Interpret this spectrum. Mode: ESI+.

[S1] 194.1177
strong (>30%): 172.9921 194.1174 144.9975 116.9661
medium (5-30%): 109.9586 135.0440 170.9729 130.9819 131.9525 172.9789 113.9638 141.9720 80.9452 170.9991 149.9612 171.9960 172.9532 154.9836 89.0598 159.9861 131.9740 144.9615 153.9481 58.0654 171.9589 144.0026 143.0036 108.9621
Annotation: Tentative composition C11H16NO2+. A better scan would help confirm this. Much of the strong signal is not assigned to this ion. tR 0.4 min.

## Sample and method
Mass spectrometer: Q Exactive
Study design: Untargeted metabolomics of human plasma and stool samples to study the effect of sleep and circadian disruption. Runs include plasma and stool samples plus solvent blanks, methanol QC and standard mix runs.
This injection: method: C18 RP-UHPLC, positive mode, Q Exactive; run type: blank
Project: ONR HumanStudy
Keywords: Sleep
